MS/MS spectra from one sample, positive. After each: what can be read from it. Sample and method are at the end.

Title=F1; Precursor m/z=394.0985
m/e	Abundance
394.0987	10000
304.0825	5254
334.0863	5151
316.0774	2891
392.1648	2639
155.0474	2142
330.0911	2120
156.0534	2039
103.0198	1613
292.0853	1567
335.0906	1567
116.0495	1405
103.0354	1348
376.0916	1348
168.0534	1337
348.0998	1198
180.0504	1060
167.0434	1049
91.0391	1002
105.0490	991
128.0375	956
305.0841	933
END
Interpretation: By mass alone: 116.0495 C8H6N+. Formula candidates: C19H19F2NO4P+ (score 0.14, explains 90%). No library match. Retention 191 s.

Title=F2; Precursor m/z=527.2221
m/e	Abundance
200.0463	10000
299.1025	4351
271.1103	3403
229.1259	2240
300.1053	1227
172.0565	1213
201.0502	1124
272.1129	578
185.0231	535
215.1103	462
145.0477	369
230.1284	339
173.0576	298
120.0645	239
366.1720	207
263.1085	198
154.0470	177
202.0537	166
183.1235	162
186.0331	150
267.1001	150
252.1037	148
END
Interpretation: Formula candidates: C28H35N2O6S+ (score 0.10, explains 100%). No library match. Retention 197 s.

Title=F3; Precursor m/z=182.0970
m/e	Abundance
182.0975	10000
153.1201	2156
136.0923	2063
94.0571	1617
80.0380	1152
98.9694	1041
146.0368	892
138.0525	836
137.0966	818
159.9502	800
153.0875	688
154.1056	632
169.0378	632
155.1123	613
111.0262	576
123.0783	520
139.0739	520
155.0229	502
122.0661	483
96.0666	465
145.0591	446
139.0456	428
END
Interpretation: Mass differences fit CH2O2 to 136.0923. No confident formula. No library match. Retention 197 s.

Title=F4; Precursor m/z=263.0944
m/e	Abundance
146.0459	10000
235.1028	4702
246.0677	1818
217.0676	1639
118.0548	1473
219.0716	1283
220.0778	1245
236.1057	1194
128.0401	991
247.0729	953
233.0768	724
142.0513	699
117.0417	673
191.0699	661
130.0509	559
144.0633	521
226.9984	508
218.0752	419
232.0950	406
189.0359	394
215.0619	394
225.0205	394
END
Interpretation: Mass differences fit NH3 to 246.0677. Formula candidates: C12H15N4OS+ (score 0.19, explains 70%). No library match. Retention 200 s.

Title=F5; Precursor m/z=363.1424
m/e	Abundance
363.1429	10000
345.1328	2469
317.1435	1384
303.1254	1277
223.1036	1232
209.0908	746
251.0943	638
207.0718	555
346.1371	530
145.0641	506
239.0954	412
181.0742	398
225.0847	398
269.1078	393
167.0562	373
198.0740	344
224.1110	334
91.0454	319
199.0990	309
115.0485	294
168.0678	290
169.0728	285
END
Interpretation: Mass differences fit H2O to 345.1328. By mass alone: 115.0485 C4H7N2O2+. No confident formula. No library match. Retention 201 s.

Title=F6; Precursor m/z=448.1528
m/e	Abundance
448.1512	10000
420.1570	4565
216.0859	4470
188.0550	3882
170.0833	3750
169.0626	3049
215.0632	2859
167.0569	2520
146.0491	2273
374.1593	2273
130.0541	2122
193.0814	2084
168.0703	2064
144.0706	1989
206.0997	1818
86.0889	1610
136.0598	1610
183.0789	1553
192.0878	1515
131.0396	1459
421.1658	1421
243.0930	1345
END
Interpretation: Mass differences fit CO to 420.1570. Formula candidates: C21H26N3O6S+ (score 0.17, explains 92%). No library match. Retention 201 s.

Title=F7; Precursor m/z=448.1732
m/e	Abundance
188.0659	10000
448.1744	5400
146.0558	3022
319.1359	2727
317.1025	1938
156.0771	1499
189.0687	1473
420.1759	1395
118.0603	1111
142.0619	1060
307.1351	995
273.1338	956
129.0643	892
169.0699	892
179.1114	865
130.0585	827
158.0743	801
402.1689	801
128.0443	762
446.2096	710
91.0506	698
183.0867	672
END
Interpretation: Mass differences fit CO to 420.1759. Formula candidates: C18H30N3O8S+ (score 0.16, explains 93%). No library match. Retention 206 s.

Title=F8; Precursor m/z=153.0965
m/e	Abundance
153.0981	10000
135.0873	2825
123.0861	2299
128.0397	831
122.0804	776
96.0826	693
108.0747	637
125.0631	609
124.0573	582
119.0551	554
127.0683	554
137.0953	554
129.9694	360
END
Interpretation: Mass differences fit CH2O to 123.0861, CH3NO to 108.0747. No confident formula. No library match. Retention 206 s.

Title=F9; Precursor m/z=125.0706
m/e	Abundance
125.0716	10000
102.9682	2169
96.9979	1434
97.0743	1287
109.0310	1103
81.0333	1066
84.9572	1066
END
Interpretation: Mass differences fit CO to 97.0743. Tentative composition C6H9N2O+. A better scan would help confirm this. Retention 272 s.

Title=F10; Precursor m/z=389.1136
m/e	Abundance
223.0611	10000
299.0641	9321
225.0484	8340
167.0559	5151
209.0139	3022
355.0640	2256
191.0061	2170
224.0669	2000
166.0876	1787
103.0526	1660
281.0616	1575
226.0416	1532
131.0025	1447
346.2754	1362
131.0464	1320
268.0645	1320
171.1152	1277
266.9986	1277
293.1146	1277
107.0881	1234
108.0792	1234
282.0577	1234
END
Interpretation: Tentative composition C20H16F3N2O3+. A better scan would help confirm this. Confidence 0.72. Retention 307 s.

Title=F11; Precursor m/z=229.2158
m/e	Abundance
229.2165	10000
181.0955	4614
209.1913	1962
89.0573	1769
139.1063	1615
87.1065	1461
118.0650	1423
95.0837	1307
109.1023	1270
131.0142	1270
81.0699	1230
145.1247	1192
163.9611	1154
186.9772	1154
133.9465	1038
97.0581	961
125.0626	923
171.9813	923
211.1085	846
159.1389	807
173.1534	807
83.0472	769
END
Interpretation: Mass differences fit C4H8 to 173.1534. Peaks explained: 159.1389 C9H19O2+, 109.1023 C8H13+, 95.0837 C7H11+, 81.0699 C6H9+. Tentative composition C14H29O2+. Retention 356 s.

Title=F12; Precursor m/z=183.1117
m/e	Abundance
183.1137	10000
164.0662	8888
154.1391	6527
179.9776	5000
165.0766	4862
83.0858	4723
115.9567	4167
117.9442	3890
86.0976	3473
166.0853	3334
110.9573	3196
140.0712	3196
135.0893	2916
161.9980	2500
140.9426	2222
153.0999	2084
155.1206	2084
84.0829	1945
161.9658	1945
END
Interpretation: Mass differences fit NH3 to 166.0853, CH2O to 153.0999. By mass alone: 86.0976 C5H12N+, 83.0858 C6H11+. Commonly read as 86.0976 (leucine or isoleucine immonium), though other structures fit. No confident formula. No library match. Retention 395 s.

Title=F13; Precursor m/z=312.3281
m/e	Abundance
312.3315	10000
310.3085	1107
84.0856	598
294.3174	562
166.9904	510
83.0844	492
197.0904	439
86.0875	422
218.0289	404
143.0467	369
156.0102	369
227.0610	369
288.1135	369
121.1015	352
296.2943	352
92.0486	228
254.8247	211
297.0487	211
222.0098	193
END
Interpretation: Mass differences fit H2O to 294.3174. By mass alone: 83.0844 C6H11+. No confident formula. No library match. Retention 507 s.

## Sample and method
Source: Klebsiella oxytoca
Acquired on: maXis 4G
Extract: solid-phase extraction, methanol eluate
Medium: tryptic soy broth
Material: culture supernatant
Data set: AMG Bloom Attack
